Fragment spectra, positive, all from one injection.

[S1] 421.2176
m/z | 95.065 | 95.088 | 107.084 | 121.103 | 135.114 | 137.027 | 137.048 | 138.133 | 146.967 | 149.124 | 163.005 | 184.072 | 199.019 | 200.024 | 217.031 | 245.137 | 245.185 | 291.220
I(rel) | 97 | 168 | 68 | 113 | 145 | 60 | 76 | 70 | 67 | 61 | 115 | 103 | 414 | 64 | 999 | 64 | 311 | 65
ann | - | - | - | - | - | - | - | - | - | - | - | - | - | - | C6H10NaO7+ | - | C15H26NaO+ | -
Call: Ion formula probably C21H34NaO7+. This scan alone may not settle the call. Estimated probability 0.76. RT 318 s.

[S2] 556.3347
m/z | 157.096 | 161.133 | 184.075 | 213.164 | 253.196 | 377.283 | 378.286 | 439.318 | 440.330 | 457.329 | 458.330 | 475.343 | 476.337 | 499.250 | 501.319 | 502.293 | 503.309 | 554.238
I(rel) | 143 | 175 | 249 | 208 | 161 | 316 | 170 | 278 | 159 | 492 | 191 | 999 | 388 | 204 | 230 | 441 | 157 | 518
ann | - | C12H17+ | C12H10NO+ | - | - | - | C19H40NO6+ | C26H47O3S+ | - | - | - | C29H47O5+ | - | - | C27H49O6S+ | C29H44NO4S+ | - | -
Call: Tentatively CC(CCC(O)C(C)C(=O)NCCS(=O)(=O)O)C1CCC2C3C(O)CC4CC(O)CCC4(C)C3CC(O)C12C or a related isomer (C29H51NO8S, [M+H-H2O]+). Likely class: Steroids and steroid derivatives. This scan alone may not settle the call. Estimated probability 0.59. RT 291 s.

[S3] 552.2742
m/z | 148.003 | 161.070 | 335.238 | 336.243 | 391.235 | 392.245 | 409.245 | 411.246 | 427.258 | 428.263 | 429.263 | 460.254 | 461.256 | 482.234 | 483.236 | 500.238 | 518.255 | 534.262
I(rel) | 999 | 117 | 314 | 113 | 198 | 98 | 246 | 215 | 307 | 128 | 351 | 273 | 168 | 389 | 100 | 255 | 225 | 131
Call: Formula candidates: C28H42NO10+ 0.38. Neutral losses: H2O to 534.262. RT 213 s.

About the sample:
Source given for the study: animalia
MS platform: maXis
Preparation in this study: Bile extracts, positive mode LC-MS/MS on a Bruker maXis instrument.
This injection: method: positive mode LC-MS/MS, maXis; material: bile
Dataset: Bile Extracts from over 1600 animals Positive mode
Tags: Bile Acids, Animals, Bile Salts
